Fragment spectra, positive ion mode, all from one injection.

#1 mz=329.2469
	95.0860; 51 = C7H11+
	99.0445; 52 = C5H7O2+
	107.0859; 30 = C8H11+
	119.0857; 39 = C9H11+
	121.1013; 31 = C9H13+
	159.1168; 40 = C12H15+ (loss of C10H18O2)
	165.0910; 47 = C10H13O2+ (loss of C12H20)
	173.1325; 41 = C13H17+ (loss of C9H16O2)
	175.1481; 37 = C13H19+ (loss of C9H14O2)
	329.2470; 100 = precursor
Tentative composition C22H33O2+. Estimated probability 0.69. Retention 6.8 min.

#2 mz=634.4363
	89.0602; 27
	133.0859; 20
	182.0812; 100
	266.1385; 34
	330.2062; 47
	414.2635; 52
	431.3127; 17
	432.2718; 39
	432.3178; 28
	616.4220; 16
Small ions: 89.0602 C4H9O2+. Possible markers: 89.0602 (polyethylene glycol unit). Retention 6.8 min.

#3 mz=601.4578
	107.0858; 41 = C8H11+
	171.1166; 24 = C13H15+
	184.1331; 27 = C10H18NO2+
	195.1167; 21 = C15H15+
	197.1323; 27 = C15H17+
	209.1323; 30 = C16H17+
	221.1322; 35 = C17H17+
	223.1480; 22 = C17H19+
	235.1479; 25 = C18H19+
	277.1947; 100 = C21H25+
Tentative composition C36H61N2O5+. Estimated probability 0.60. Retention 6.8 min.

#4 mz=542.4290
	85.1017; 18 = C6H13+
	89.0602; 100 = C4H9O2+
	95.0496; 15 = C6H7O+
	111.0443; 12 = C6H7O2+
	117.0910; 6 = C6H13O2+
	133.0860; 57 = C6H13O3+
	177.1120; 20 = C8H17O4+
	243.2321; 8 = C15H31O2+
	371.2264; 7 = C16H35O9+ (loss of C11H25N)
	525.3995; 11 = C27H57O9+ (loss of NH3)
[M+NH4]+ of C27H56O9; a weak lead is CCCCCCCCCCCOCCOCCOCCOCCOCCOCCOCCOCCO or something close to it. Estimated probability 0.50. Retention 6.8 min.
Possible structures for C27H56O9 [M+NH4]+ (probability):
  CCCCCCCCCCCOCCOCCOCCOCCOCCOCCOCCOCCO (0.50)
  not listed (0.50)

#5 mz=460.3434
	143.0853; 2
	155.0854; 10 = C12H11+
	165.0696; 3
	169.1012; 2
	171.1167; 23 = C13H15+
	180.0932; 5
	182.0812; 5 = C9H12NO3+
	195.1168; 100 = C15H15+
	213.1273; 45 = C15H17O+
Tentative composition C28H46NO4+. Estimated probability 0.73. Retention 6.8 min.

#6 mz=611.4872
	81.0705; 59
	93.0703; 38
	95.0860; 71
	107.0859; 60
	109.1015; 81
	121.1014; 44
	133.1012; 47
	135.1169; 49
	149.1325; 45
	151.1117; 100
Candidate ion formulas, none certain: C36H67O7+ (92% of fragment height). Top candidate: [M+H]+ of C36H66O7. If C36H67O7+: assigned ions: 151.1117 C10H15O+, 149.1325 C11H17+, 135.1169 C10H15+, 133.1012 C10H13+, 121.1014 C9H13+, 109.1015 C8H13+, 107.0859 C8H11+, 95.0860 C7H11+, 93.0703 C7H9+, 81.0705 C6H9+. Retention 6.9 min.

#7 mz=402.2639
	85.0653; 48 = C5H9O+
	95.0860; 9 = C7H11+
	168.0655; 10 = C8H10NO3+
	182.0811; 60 = C9H12NO3+
	183.0889; 14 = C9H13NO3+•
	208.0967; 28 = C11H14NO3+ (loss of C13H22O)
	222.1122; 7 = C12H16NO3+ (loss of C12H20O)
	318.2061; 35 = C19H28NO3+ (loss of C5H8O)
	384.2531; 100 = C24H34NO3+ (loss of H2O)
	402.2637; 14 = precursor
[M+H]+ of C24H35NO4; a weak lead is 7-demethylpiericidin a1, CC=C(C)C(O)C(C)C=CC=CCC(C)=CCc1[nH]c(OC)c(OC)c(=O)c1C or something close to it. Estimated probability 0.50. Retention 6.9 min.
Possible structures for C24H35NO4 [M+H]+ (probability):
  7-demethylpiericidin a1, CC=C(C)C(O)C(C)C=CC=CCC(C)=CCc1[nH]c(OC)c(OC)c(=O)c1C (0.13)
  9'-Demethyl-piericidin A1, CC=C(C)C(O)CC=C(C)C=CCC(C)=CCc1[nH]c(OC)c(OC)c(=O)c1C (0.04)
  not listed (0.83)

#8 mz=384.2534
	95.0859; 16 = C7H11+
	137.1324; 9 = C10H17+
	147.1167; 9 = C11H15+
	165.1273; 9 = C11H17O+
	167.1431; 9 = C11H19O+
	168.0654; 13 = C8H10NO3+
	182.0811; 56 = C9H12NO3+
	183.0890; 10 = C9H13NO3+•
	185.1536; 13 = C11H21O2+ (loss of C13H13NO)
	384.2530; 100 = precursor
Tentative composition C24H34NO3+. Estimated probability 0.60. Retention 6.9 min.
Possible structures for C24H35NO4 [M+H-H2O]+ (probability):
  11-Demethylpiericidin A, CC=CC(O)C(C)C=C(C)C=CCC(C)=CCc1nc(OC)c(OC)c(O)c1C (0.15)
  7-demethylpiericidin a1, CC=C(C)C(O)C(C)C=CC=CCC(C)=CCc1[nH]c(OC)c(OC)c(=O)c1C (0.08)
  9'-Demethyl-piericidin A1, CC=C(C)C(O)CC=C(C)C=CCC(C)=CCc1[nH]c(OC)c(OC)c(=O)c1C (0.03)
  not listed (0.74)

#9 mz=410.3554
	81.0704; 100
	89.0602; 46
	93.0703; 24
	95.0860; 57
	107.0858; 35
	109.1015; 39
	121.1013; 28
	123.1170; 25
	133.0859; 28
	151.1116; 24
Small ions: 123.1170 C9H15+, 121.1013 C9H13+, 109.1015 C8H13+, 107.0858 C8H11+, 95.0860 C7H11+, 93.0703 C7H9+, 89.0602 C4H9O2+, 81.0704 C6H9+. Possible markers: 89.0602 (polyethylene glycol unit). Retention 6.9 min.

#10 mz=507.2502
	89.0602; 3
	137.0460; 4
	247.0868; 13 = C16H11N2O+
	273.0656; 7 = C17H9N2O2+
	275.0817; 3
	291.0762; 14 = C17H11N2O3+
	305.0919; 100 = C18H13N2O3+
	457.2119; 5 = C28H29N2O4+ (loss of CH6O2)
	489.2394; 4
	507.2480; 17 = precursor
Tentative composition C29H35N2O6+. Estimated probability 0.73. Retention 6.9 min.
Possible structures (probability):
  Clifednamide I, CC(=O)C1C(C)CC2C3C=CC=CC(O)=C4C(=O)NC(C4=O)C(O)CCNC(=O)C=CC=CC3C=CC21 as [M+H]+ (0.12)
  Clifednamide E, CC1CC2C(C=CC3C4CC=CC(=O)NCCC(O)C5NC(=O)C(=C(O)C=CC4CC32)C5=O)C1C(=O)CO as [M+H-H2O]+ (0.04)
  not listed (0.84)

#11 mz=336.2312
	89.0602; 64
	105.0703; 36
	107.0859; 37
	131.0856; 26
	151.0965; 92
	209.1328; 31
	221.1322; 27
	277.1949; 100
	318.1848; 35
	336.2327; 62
Small ions: 131.0856 C10H11+, 107.0859 C8H11+, 105.0703 C8H9+, 89.0602 C4H9O2+. Possible markers: 89.0602 (polyethylene glycol unit). Retention 6.9 min.

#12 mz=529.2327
	89.0603; 4
	95.0859; 4 = C7H11+
	182.0813; 4 = C9H12NO3+
	273.0655; 6
	299.0799; 3 = C17H12N2NaO2+
	305.0919; 78
	327.0738; 48 = C18H12N2NaO3+
	398.2709; 3
	399.2693; 4
	529.2308; 100 = precursor
Tentative composition C29H34N2NaO6+. This ion alone may not settle the call. Estimated probability 0.72. Retention 6.9 min.

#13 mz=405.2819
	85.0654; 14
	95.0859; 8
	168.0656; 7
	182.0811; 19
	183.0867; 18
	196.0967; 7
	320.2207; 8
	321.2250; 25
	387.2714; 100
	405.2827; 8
Losses from the precursor: H2O to 387.2714. Small ions: 95.0859 C7H11+, 85.0654 C5H9O+. Retention 6.9 min.

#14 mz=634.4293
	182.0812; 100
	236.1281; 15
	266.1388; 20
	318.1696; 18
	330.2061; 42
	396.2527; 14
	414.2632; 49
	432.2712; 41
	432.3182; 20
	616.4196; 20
Losses from the precursor: H2O to 616.4196. Retention 6.9 min.

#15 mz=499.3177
	84.0450; 18 = C4H6NO+
	95.0860; 19 = C7H11+
	119.0858; 10 = C9H11+
	161.1323; 11 = C12H17+
	182.0812; 31 = C9H12NO3+
	208.0967; 19 = C11H14NO3+
	332.2217; 14 = C20H30NO3+ (loss of C9H13NO2)
	398.2690; 100 = C25H36NO3+ (loss of C4H7NO2)
	416.2795; 34 = C25H38NO4+ (loss of C4H5NO)
	439.2632; 11
Tentative composition C29H43N2O5+. Estimated probability 0.63. Retention 6.9 min.

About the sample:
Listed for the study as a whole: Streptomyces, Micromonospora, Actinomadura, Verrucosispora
Acquired on: Q Exactive
Run details: strain: PTE-034; extract: ethyl acetate; medium: medium A1; time: 7 days; material: bacterial culture crude extract; method: Q Exactive, C18, positive mode
Study: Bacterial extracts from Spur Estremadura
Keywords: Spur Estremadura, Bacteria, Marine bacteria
